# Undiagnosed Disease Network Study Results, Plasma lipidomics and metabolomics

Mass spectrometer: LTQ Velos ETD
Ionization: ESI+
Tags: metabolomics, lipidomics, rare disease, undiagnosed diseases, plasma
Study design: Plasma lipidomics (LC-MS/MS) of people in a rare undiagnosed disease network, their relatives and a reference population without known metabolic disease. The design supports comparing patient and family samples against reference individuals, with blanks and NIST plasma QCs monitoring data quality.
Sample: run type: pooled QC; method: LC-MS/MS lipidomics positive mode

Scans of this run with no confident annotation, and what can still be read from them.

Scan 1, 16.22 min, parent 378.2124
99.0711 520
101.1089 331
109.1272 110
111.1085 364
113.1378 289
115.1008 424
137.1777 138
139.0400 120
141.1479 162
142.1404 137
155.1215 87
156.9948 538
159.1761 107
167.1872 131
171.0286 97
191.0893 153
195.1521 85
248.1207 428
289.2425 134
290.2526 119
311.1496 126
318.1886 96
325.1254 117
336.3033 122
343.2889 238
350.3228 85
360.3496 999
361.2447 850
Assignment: Tentative composition C17H32NO8+. A better scan would help confirm this.

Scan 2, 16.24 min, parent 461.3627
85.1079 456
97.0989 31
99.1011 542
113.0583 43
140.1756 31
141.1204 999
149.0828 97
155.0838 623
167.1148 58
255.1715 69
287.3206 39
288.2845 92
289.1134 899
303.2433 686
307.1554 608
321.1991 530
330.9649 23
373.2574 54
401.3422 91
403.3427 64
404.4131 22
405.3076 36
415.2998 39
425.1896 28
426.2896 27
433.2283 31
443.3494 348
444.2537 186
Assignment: Tentative composition C29H49O4+. A better scan would help confirm this. Much of the strong signal is not assigned to this ion.

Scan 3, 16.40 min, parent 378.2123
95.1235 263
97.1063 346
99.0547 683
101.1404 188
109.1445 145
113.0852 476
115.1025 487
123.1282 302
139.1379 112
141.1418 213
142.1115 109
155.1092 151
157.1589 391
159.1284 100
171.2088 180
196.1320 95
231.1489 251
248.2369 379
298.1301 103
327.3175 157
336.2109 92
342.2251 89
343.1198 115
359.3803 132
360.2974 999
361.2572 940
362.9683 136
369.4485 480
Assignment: Tentative composition C17H32NO8+. A better scan would help confirm this.

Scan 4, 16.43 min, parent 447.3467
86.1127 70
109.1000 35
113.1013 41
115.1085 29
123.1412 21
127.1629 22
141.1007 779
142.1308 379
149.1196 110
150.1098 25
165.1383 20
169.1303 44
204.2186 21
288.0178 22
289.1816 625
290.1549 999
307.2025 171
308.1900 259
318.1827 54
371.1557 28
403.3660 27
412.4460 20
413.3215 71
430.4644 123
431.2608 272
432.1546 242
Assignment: Tentative composition C28H47O4+. A better scan would help confirm this. Much of the strong signal is not assigned to this ion.

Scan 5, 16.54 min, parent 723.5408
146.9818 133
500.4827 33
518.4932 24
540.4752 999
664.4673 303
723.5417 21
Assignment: A weak lead: SM 34:2;O2, C39H77N2O6P, [M+Na]+.
Peak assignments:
  146.9818 C2H5NaO4P+
  540.4752 C34H63NNaO2+
  664.4673 C36H68NNaO6P+
  723.5417 C39H77N2NaO6P+ precursor

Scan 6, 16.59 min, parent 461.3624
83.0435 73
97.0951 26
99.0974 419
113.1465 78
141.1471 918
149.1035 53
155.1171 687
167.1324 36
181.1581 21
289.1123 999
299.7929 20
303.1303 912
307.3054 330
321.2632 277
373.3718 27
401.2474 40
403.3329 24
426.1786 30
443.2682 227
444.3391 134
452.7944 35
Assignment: Tentative composition C29H49O4+. A better scan would help confirm this. Much of the strong signal is not assigned to this ion.

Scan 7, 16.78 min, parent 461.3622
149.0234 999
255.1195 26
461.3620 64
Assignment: C29H49O4+; most likely C29H48O4 as [M+H]+. No structure assigned. Likely class: Benzene and substituted derivatives. A better scan would help confirm this.
Peak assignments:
  149.0234 C8H5O3+
  461.3620 C29H49O4+ precursor
Chance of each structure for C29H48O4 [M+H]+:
  21% 1-O-decyl 2-O-undecyl benzene-1,2-dicarboxylate, CCCCCCCCCCCOC(=O)c1ccccc1C(=O)OCCCCCCCCCC
  10% 2-henicosoxycarbonylbenzoic acid, CCCCCCCCCCCCCCCCCCCCCOC(=O)c1ccccc1C(=O)O
  69% other

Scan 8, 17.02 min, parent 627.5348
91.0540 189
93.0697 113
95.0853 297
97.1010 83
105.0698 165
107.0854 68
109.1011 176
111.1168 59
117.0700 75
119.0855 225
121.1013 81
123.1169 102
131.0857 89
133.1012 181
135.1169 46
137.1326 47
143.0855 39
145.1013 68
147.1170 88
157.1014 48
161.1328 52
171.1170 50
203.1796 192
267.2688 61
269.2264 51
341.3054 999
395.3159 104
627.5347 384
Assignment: Tentative composition C41H71O4+.
Peak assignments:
  91.0540 C7H7+
  93.0697 C7H9+
  95.0853 C7H11+
  97.1010 C7H13+
  105.0698 C8H9+
  107.0854 C8H11+
  109.1011 C8H13+
  111.1168 C8H15+
  117.0700 C9H9+
  119.0855 C9H11+
  121.1013 C9H13+
  123.1169 C9H15+
  131.0857 C10H11+
  133.1012 C10H13+
  135.1169 C10H15+
  137.1326 C10H17+
  145.1013 C11H13+
  147.1170 C11H15+
  157.1014 C12H13+
  161.1328 C12H17+
  171.1170 C13H15+
  203.1796 C15H23+
  267.2688 C18H35O+
  269.2264 C20H29+
  341.3054 C21H41O3+
  395.3159 C24H43O4+
  627.5347 C41H71O4+ precursor

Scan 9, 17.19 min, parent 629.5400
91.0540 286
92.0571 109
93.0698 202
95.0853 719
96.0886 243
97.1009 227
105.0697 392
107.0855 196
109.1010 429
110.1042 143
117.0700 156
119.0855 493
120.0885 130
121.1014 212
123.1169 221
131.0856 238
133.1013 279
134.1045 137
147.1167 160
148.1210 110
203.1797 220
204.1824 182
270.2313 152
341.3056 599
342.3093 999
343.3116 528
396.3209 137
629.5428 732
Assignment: Tentative composition C41H71O4+. What was isolated is the M+2 isotope of that ion.

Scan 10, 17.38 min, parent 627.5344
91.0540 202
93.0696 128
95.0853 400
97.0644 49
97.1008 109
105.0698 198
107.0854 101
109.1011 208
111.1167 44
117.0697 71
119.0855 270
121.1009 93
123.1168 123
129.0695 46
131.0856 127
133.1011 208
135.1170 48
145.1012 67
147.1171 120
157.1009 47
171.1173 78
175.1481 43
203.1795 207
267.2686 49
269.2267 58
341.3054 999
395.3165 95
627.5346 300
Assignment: Tentative composition C41H71O4+.
Peak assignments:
  91.0540 C7H7+
  93.0696 C7H9+
  95.0853 C7H11+
  97.0644 C6H9O+
  97.1008 C7H13+
  105.0698 C8H9+
  107.0854 C8H11+
  109.1011 C8H13+
  111.1167 C8H15+
  117.0697 C9H9+
  119.0855 C9H11+
  121.1009 C9H13+
  123.1168 C9H15+
  129.0695 C10H9+
  131.0856 C10H11+
  133.1011 C10H13+
  135.1170 C10H15+
  145.1012 C11H13+
  147.1171 C11H15+
  157.1009 C12H13+
  171.1173 C13H15+
  175.1481 C13H19+
  203.1795 C15H23+
  267.2686 C18H35O+
  269.2267 C20H29+
  341.3054 C21H41O3+
  395.3165 C24H43O4+
  627.5346 C41H71O4+ precursor

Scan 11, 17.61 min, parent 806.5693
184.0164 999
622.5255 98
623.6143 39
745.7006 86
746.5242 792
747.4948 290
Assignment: C46H81NO8P+; most likely C46H80NO8P as [M+H]+. No structure assigned. A better scan would help confirm this.
Peak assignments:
  184.0164 C7H7NO3P+
  746.5242 C44H75O7P+•
  747.4948 C43H72O8P+

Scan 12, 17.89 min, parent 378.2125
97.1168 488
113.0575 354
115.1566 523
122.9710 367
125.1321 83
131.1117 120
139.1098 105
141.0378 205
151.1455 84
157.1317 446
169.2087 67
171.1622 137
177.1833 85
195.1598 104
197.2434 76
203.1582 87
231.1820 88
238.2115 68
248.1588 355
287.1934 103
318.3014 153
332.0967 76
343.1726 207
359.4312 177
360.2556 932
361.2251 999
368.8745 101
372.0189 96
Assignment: Tentative composition C17H32NO8+. A better scan would help confirm this.

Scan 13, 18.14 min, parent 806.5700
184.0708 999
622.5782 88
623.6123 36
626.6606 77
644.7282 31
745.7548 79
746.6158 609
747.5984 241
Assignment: Ion formula C46H81NO8P+; adduct and structure open.

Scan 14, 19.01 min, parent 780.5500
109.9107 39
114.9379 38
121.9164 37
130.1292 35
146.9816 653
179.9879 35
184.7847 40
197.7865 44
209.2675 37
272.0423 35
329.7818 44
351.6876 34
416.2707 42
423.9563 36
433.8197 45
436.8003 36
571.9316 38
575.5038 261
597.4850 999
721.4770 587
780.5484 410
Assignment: C42H80NNaO8P+; most likely C42H80NO8P as [M+Na]+. No structure assigned. Likely class: Glycerophospholipids.
Peak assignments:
  146.9816 C2H5NaO4P+
  575.5038 C37H67O4+
  721.4770 C39H71NaO8P+
  780.5484 C42H80NNaO8P+ precursor

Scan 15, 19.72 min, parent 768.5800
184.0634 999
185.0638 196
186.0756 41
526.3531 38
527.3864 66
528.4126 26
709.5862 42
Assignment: Tentative composition C44H81NO7P+. What was isolated is the M+2 isotope of that ion.

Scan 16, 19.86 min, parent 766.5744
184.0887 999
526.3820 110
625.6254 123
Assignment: Tentative composition C44H81NO7P+. Likely class: Glycerophospholipids.

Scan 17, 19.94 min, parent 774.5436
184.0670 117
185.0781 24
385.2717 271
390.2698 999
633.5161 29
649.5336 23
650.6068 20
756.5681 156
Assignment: Tentative composition C45H77NO7P+.
Peak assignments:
  385.2717 C18H42O6P+

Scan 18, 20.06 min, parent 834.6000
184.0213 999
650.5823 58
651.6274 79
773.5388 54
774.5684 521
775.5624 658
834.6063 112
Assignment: Tentative composition C48H85NO8P+. A better scan would help confirm this.

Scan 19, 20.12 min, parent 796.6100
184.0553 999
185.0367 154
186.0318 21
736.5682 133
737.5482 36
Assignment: Tentative composition C46H85NO7P+. What was isolated is the M+2 isotope of that ion.
